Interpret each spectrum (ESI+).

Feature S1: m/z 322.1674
320.151 79
304.157 178 C14H26NO4S+ (H2O lost)
242.082 52
181.122 60 C11H17O2+
165.127 122 C11H17O+
140.037 999 C3H10NO3S+
137.132 178
95.085 166 C7H11+
95.048 69 C6H7O+
81.070 144 C6H9+
What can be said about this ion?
C14H28NO5S+; most likely C14H27NO5S as [M+H]+. No structure assigned. tR 325 s.

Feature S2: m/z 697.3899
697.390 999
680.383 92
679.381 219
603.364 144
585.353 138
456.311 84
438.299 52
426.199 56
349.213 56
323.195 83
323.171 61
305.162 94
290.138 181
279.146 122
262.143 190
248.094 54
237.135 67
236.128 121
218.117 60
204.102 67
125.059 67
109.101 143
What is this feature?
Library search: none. Ranked ion formulas (unconfirmed): C35H57N2O12+ (100% of fragment height). Losses from the precursor: H2O to 679.381. tR 378 s.

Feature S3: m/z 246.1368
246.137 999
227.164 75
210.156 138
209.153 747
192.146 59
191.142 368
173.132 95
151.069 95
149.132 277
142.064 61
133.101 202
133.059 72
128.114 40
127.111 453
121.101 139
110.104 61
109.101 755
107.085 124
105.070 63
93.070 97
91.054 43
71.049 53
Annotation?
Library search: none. No confident formula. Low-mass fragments fit 107.085 C8H11+, 93.070 C7H9+. tR 384 s.

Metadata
Species: Dictyonella (sponge)
Preparation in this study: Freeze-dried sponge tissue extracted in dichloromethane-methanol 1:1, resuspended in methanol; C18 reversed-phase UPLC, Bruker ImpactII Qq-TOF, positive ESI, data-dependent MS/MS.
Run details: material: frozen sponge tissue; setting: Solomon Islands; extract: dichloromethane-methanol (1:1); method: C18 reversed phase, positive ESI, Bruker ImpactII Qq-TOF
Dataset: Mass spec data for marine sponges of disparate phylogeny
